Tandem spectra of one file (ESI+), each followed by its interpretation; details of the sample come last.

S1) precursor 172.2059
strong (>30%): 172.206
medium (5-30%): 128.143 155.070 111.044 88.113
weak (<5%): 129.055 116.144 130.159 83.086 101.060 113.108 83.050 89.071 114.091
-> Ion C11H26N+, likely [M+H]+ of C11H25N; structure open. Eluted at 652 s.
Fragment ions: 83.086 C6H11+ (loss of C5H15N); 88.113 C5H14N+ (loss of C6H12); 116.144 C7H18N+ (loss of C4H8); 128.143 C8H18N+ (loss of C3H8); 130.159 C8H20N+ (loss of C3H6); 172.206 precursor

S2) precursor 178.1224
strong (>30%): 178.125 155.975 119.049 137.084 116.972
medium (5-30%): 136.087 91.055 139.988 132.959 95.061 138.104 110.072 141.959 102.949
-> The ion is C11H16NO+. Eluted at 652 s.

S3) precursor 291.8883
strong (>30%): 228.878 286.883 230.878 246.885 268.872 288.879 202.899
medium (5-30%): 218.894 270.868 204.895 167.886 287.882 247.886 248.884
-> Reads as inorganic or metal-containing ion. Eluted at 657 s.

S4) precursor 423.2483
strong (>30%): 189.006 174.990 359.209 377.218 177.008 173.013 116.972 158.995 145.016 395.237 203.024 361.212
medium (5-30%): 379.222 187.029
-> Unknown. Eluted at 653 s.

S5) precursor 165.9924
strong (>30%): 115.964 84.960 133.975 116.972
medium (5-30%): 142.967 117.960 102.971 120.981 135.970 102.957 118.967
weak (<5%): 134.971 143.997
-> Reads as inorganic or metal-containing ion. Eluted at 656 s.

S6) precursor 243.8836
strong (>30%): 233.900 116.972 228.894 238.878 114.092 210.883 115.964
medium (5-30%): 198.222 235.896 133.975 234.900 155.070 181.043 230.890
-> Reads as inorganic or metal-containing ion. Eluted at 657 s.

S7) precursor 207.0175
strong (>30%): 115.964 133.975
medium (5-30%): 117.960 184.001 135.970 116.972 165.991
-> Reads as inorganic or metal-containing ion. Eluted at 655 s.

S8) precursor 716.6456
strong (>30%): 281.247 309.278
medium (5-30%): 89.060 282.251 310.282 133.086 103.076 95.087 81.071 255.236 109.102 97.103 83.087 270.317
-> By mass alone: 109.102 C8H13+, 97.103 C7H13+, 95.087 C7H11+, 89.060 C4H9O2+, 83.087 C6H11+, 81.071 C6H9+. Commonly read as 89.060 (polyethylene glycol unit), though other structures fit. Eluted at 647 s.

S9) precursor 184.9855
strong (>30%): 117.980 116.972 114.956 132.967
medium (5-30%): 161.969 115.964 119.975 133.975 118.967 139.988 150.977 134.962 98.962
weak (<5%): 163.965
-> Reads as inorganic or metal-containing ion. Eluted at 655 s.

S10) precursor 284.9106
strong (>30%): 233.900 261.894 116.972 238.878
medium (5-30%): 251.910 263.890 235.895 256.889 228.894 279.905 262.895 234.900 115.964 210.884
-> Reads as inorganic or metal-containing ion. Eluted at 654 s.

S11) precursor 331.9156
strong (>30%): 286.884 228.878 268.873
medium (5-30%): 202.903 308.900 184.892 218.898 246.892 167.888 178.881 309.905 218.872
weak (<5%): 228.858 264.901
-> Reads as inorganic or metal-containing ion. Eluted at 652 s.

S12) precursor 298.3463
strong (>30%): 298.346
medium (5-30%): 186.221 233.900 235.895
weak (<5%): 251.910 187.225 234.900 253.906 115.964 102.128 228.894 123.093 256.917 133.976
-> Ion formula probably C20H44N+. Eluted at 655 s.

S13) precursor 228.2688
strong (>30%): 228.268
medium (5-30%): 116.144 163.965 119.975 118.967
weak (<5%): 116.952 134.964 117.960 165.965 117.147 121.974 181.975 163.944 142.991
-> Ion formula probably C15H34N+. A better scan would help confirm this. Eluted at 655 s.

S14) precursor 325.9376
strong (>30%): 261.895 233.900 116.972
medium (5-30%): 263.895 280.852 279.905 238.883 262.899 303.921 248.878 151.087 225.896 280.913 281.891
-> Reads as inorganic or metal-containing ion. Eluted at 657 s.

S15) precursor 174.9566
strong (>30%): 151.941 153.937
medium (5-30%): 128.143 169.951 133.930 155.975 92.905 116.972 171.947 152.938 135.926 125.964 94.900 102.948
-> Reads as inorganic or metal-containing ion. Eluted at 656 s.

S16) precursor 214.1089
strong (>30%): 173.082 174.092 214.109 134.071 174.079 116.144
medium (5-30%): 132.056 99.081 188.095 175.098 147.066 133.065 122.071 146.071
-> The ion is C11H12N5+. A better scan would help confirm this. Eluted at 640 s.
Fragment ions: 122.071 C6H8N3+ (loss of C5H4N2); 132.056 C7H6N3+ (loss of C4H6N2); 134.071 C7H8N3+ (loss of C4H4N2); 146.071 C8H8N3+ (loss of C3H4N2); 147.066 C7H7N4+ (loss of C4H5N); 174.079 C8H8N5+ (loss of C3H4); 188.095 C9H10N5+ (loss of C2H2); 214.109 precursor

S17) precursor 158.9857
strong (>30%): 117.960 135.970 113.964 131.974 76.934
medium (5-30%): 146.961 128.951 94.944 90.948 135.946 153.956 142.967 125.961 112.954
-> Reads as inorganic or metal-containing ion. Eluted at 658 s.

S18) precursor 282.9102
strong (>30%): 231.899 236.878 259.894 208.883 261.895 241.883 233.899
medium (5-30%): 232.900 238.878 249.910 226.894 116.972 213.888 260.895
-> Reads as inorganic or metal-containing ion. Eluted at 659 s.

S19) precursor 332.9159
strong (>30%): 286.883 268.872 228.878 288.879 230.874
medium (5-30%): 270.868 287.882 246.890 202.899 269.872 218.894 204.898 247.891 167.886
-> Reads as inorganic or metal-containing ion. Eluted at 658 s.

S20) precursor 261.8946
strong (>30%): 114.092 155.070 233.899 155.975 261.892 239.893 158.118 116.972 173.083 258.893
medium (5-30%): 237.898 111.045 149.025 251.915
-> Reads as inorganic or metal-containing ion. A better scan would help confirm this. Eluted at 654 s.

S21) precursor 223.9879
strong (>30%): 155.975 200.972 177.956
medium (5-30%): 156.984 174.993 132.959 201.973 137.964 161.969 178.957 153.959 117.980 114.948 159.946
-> Reads as inorganic or metal-containing ion. Eluted at 650 s.

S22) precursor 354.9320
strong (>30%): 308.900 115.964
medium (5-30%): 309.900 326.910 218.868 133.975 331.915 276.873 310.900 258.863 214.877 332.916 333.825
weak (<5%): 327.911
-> Reads as inorganic or metal-containing ion. Eluted at 654 s.

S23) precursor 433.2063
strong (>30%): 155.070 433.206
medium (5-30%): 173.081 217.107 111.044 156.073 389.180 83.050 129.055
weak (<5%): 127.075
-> [M+H]+ of C20H32O10; best candidate, uncertain: 1,4,7,14,17,20-hexaoxacyclohexacosane-8,13,21,26-tetrone, O=C1CCCCC(=O)OCCOCCOC(=O)CCCCC(=O)OCCOCCO1. Eluted at 643 s.
Fragment ions: 83.050 C5H7O+; 111.044 C6H7O2+; 127.075 C7H11O2+; 129.055 C6H9O3+; 217.107 C10H17O5+; 389.180 C18H29O9+ (loss of C2H4O); 433.206 precursor
Candidates for C20H32O10 [M+H]+, with the chance of each: 1,4,7,14,17,20-hexaoxacyclohexacosane-8,13,21,26-tetrone, O=C1CCCCC(=O)OCCOCCOC(=O)CCCCC(=O)OCCOCCO1 0.67; none of these 0.33

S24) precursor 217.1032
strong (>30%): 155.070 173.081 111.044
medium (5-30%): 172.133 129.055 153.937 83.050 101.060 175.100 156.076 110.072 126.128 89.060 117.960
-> By mass alone: 126.128 C8H16N+, 89.060 C4H9O2+. Eluted at 653 s.

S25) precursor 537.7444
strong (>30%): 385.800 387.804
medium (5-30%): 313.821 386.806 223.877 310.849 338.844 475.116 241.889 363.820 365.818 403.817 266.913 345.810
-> Reads as inorganic or metal-containing ion. Eluted at 658 s.

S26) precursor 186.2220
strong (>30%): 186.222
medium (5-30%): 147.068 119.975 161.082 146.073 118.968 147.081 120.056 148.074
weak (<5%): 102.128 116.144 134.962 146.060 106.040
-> Ion formula probably C12H28N+. Possibly formed in the source. Eluted at 644 s.

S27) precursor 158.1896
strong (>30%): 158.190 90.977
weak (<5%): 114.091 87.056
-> Reads as inorganic or metal-containing ion. A better scan would help confirm this. Eluted at 648 s.

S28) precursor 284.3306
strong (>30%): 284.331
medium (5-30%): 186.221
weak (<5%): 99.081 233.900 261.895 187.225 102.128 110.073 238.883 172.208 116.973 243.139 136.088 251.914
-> Ion formula probably C19H42N+. A better scan would help confirm this. Eluted at 641 s.
Fragment ions: 102.128 C6H16N+; 172.208 C11H26N+; 186.221 C12H28N+ (loss of C7H14); 284.331 precursor

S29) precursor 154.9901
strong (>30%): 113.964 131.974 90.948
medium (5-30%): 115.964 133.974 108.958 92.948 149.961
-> Reads as inorganic or metal-containing ion. Eluted at 659 s.

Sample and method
Organism or sample type: Homo sapiens
MS platform: Q Exactive
Preparation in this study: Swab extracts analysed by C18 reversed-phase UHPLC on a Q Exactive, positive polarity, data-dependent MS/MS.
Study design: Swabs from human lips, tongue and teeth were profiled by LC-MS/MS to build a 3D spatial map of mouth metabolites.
Method: C18 RP-UHPLC, Q Exactive, positive mode
Material: mouth swab
Dataset: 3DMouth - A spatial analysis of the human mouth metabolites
